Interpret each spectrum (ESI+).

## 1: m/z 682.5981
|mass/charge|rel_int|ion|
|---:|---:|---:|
|81.0701|301|C6H9+|
|83.0858|55|C6H11+|
|95.0855|222|C7H11+|
|97.9672|56||
|107.0857|82|C8H11+|
|109.1013|90|C8H13+|
|121.1013|70|C9H13+|
|135.1163|64|C10H15+|
|169.1588|85|C11H21O+|
|183.1379|519|C11H19O2+|
|202.7723|60||
|233.2270|62|C17H29+|
|251.2371|237|C17H31O+|
|279.2319|68|C18H31O2+|
|341.3036|498|C21H41O3+|
|353.2684|115|C21H37O4+|
|619.5303|999|C39H71O5+ loss of C2H9NO|
Ion formula probably C41H80NO6+. RT 509 s.

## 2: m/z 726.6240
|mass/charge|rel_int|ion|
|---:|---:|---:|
|80.0137|22||
|81.0699|168|C6H9+|
|83.0857|91|C6H11+|
|85.1014|42|C6H13+|
|91.0544|23||
|91.9123|46||
|93.0698|28||
|95.0857|245|C7H11+|
|109.1013|138|C8H13+|
|118.9556|20||
|119.0855|45|C9H11+|
|121.1011|39||
|122.8863|24||
|123.1168|54|C9H15+|
|135.1161|32||
|137.1326|22||
|141.1273|26||
|145.0859|51|C7H13O3+|
|147.1169|48|C11H15+|
|149.1319|36||
|163.1482|25||
|184.0349|31||
|239.2380|34||
|245.2269|48|C18H29+|
|263.2372|218|C18H31O+|
|369.3507|46|C27H45+|
|383.3156|999|C23H43O4+|
|389.3169|27||
|407.3156|496||
|410.3363|30||
|411.3424|47||
|501.4523|29||
|522.7283|25||
|575.5032|306||
|603.5218|51|C35H71O7+ loss of C8H13N|
|691.5645|37||
Ion formula probably C43H84NO7+. RT 528 s.

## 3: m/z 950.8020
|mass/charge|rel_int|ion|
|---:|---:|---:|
|79.0544|169|C6H7+|
|81.0700|735|C6H9+|
|83.0857|185|C6H11+|
|91.0544|109|C7H7+|
|93.0699|316|C7H9+|
|95.0855|718|C7H11+|
|97.0647|89|C6H9O+|
|97.1013|143|C7H13+|
|105.0700|152|C8H9+|
|107.0855|250|C8H11+|
|109.1013|340|C8H13+|
|119.0856|204|C9H11+|
|121.1011|266|C9H13+|
|123.1170|141|C9H15+|
|133.1010|175|C10H13+|
|135.1172|167|C10H15+|
|137.1325|75|C10H17+|
|145.1012|105|C11H13+|
|147.1168|149|C11H15+|
|149.1324|125|C11H17+|
|161.1320|137|C12H17+|
|163.1473|111|C12H19+|
|175.1482|94|C13H19+|
|243.2112|75|C18H27+|
|245.2265|72|C18H29+|
|261.2219|116|C18H29O+|
|263.2372|88|C18H31O+|
|337.2740|246|C21H37O3+|
|339.2888|76|C21H39O3+|
|525.4649|81||
|543.4763|95|C36H63O3+|
|597.4868|98||
|599.5036|999||
|601.5176|91|C39H69O4+|
|617.5140|178|C39H69O5+|
|879.7455|635|C57H99O6+ loss of H9NO3|
Ion formula probably C57H108NO9+. RT 528 s.

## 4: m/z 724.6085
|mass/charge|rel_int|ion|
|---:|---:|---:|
|79.0542|104|C6H7+|
|81.0701|526|C6H9+|
|83.0858|260|C6H11+|
|85.1013|61|C6H13+|
|91.0541|48|C7H7+|
|93.0701|170|C7H9+|
|95.0855|594|C7H11+|
|97.1013|150|C7H13+|
|99.0804|50|C6H11O+|
|107.0856|158|C8H11+|
|109.1014|301|C8H13+|
|111.1173|55|C8H15+|
|119.0858|101|C9H11+|
|121.1013|254|C9H13+|
|123.1168|181|C9H15+|
|133.1009|108|C10H13+|
|135.1166|240|C10H15+|
|145.0857|224|C7H13O3+|
|147.1172|56|C11H15+|
|149.1326|138|C11H17+|
|151.1482|51|C11H19+|
|153.1273|113|C10H17O+|
|161.1328|57|C12H17+|
|183.1380|152|C11H19O2+|
|251.2372|57|C17H31O+|
|261.2210|129|C18H29O+|
|263.2367|151|C18H31O+|
|279.2323|131|C18H31O2+|
|383.3157|395|C23H43O4+|
|407.3170|399|C25H43O4+|
|409.3322|999|C25H45O4+|
|411.3454|126|C25H47O4+|
|423.3096|247|C25H43O5+|
|591.4971|495|C37H67O5+ loss of C6H15NO2|
|601.5203|731||
|689.5683|207||
Ion formula probably C43H82NO7+. RT 530 s.

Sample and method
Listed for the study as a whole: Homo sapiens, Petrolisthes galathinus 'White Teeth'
Acquired on: Q Exactive
Study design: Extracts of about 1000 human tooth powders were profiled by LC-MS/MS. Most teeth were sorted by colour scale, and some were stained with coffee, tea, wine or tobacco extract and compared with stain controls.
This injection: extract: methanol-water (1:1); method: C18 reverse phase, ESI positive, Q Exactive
Study: phase2 1000 teeth
